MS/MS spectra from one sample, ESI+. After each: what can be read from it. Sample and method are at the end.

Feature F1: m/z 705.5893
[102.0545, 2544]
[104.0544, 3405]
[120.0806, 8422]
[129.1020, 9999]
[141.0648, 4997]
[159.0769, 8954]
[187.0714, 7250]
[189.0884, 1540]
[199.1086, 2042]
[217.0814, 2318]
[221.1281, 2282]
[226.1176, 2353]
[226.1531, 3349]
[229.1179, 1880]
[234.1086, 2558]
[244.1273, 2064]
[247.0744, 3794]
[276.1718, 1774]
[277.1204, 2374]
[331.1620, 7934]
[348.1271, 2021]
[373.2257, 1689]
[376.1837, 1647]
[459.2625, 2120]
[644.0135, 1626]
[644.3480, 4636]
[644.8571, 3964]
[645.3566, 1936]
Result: Small ions: 120.0806 C8H10N+, 102.0545 C4H8NO2+. No confident formula. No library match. Retention time: 230 s.

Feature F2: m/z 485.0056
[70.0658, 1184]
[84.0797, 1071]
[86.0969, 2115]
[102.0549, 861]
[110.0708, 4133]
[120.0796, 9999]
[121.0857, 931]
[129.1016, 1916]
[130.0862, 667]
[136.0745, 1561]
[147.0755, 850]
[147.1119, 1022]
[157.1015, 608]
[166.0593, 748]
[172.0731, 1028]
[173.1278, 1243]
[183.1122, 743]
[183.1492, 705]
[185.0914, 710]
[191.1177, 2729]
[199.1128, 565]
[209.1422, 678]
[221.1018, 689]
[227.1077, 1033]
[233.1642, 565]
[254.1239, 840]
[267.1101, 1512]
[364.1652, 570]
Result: Small ions: 157.1015 C12H13+, 147.1119 C6H15N2O2+, 147.0755 C5H11N2O3+, 130.0862 C6H12NO2+, 110.0708 C5H8N3+, 102.0549 C4H8NO2+, 86.0969 C5H12N+, 70.0658 C4H8N+. No confident formula. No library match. Retention time: 172 s.

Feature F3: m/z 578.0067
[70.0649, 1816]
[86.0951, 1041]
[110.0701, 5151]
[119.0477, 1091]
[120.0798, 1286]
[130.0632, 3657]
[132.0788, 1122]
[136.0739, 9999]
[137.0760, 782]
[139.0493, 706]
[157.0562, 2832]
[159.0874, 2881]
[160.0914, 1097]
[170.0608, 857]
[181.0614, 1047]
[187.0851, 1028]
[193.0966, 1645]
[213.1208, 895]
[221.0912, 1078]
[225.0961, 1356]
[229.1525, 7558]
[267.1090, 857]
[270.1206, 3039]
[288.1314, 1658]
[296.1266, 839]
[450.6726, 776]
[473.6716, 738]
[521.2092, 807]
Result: Small ions: 139.0493 C6H7N2O2+, 120.0798 C8H10N+, 70.0649 C4H8N+. No confident formula. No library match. Retention time: 222 s.

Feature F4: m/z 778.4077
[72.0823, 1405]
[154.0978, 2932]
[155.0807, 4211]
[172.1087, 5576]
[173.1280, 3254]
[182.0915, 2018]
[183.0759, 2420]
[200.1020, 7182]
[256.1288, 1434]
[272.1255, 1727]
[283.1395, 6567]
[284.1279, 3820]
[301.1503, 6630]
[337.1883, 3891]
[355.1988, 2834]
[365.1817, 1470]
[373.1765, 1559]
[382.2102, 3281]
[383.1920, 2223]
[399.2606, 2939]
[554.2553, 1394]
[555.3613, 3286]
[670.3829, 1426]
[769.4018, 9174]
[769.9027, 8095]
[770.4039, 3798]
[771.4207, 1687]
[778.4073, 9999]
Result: No confident formula. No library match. Retention time: 201 s.

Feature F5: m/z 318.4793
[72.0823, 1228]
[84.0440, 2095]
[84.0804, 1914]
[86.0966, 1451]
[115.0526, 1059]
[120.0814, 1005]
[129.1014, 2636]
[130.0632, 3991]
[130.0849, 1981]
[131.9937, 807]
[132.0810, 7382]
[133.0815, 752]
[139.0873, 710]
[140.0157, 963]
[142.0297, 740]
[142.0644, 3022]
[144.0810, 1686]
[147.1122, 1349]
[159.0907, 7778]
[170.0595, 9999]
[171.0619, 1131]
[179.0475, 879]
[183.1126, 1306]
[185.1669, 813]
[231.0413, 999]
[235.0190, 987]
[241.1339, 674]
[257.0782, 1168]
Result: Small ions: 86.0966 C5H12N+, 84.0804 C5H10N+, 84.0440 C4H6NO+. No confident formula. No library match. Retention time: 174 s.

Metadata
Organism: Mus musculus
Instrument: impact
Method: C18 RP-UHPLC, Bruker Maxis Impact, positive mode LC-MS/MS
